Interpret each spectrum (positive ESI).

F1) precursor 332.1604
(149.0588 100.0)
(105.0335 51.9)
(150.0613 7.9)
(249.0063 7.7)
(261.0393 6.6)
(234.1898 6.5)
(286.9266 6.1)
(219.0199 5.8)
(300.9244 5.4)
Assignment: Ion formula probably C17H22N3O4+. This ion alone may not settle the call. (p = 0.58). RT = 1.0 min.
Fragment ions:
  105.0335 C7H5O+
  149.0588 C9H9O2+

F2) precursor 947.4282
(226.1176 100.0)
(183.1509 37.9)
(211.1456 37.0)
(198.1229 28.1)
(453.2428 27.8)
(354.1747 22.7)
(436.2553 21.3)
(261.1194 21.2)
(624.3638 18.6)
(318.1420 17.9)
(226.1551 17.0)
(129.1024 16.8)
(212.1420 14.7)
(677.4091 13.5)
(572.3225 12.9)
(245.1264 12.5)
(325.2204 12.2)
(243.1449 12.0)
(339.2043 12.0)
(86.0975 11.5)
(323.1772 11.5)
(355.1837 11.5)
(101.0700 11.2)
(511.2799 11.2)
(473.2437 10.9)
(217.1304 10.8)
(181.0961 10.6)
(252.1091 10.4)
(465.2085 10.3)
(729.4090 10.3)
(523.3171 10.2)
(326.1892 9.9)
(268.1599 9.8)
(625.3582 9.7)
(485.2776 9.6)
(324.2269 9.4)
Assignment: Fragments with one fitting formula: 129.1024 C6H13N2O+, 101.0700 C4H9N2O+. RT = 5.1 min

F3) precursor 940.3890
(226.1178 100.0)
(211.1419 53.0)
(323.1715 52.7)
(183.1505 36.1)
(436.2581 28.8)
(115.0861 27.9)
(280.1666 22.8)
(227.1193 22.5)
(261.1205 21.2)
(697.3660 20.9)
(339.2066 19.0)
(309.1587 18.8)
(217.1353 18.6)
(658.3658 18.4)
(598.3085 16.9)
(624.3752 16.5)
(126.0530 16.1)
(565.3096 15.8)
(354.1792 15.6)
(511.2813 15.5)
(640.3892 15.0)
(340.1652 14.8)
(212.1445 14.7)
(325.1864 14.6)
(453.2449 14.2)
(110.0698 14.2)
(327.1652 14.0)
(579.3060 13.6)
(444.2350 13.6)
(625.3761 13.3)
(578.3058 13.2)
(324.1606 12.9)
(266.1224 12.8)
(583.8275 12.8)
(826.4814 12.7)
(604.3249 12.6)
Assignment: Fragments with one fitting formula: 115.0861 C5H11N2O+. RT = 5.1 min

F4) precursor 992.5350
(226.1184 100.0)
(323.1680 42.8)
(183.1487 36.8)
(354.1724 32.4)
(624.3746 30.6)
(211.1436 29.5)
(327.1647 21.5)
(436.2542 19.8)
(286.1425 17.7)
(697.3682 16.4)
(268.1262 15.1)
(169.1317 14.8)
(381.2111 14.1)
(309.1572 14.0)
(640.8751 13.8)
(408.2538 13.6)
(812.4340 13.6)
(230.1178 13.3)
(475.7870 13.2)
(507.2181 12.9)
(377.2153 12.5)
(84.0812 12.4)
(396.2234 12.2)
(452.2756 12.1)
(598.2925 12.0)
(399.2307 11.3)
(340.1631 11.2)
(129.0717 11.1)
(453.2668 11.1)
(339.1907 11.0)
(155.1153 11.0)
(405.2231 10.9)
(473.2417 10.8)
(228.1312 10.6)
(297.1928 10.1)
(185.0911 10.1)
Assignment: Fragments with one fitting formula: 84.0812 C5H10N+. RT = 5.2 min

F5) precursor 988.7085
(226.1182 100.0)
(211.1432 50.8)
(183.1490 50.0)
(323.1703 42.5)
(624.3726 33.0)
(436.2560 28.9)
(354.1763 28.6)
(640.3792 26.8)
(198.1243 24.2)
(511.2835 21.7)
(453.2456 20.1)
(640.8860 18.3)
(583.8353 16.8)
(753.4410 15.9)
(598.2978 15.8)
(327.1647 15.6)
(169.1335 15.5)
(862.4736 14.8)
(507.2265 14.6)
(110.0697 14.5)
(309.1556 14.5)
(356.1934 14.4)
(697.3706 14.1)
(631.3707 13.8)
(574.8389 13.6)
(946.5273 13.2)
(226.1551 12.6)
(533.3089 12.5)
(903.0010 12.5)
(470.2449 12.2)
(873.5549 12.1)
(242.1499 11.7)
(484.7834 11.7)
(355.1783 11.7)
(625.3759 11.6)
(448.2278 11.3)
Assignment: Fragments with one fitting formula: 169.1335 C9H17N2O+. RT = 5.0 min

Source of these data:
Species: Homo sapiens
Acquired on: maXis
Sample metadata: extract: methanol-water (4:1); method: positive ESI, C18 RP-UPLC, maXis Impact, 5 uL injection; clinical group: healthy; material: breast milk
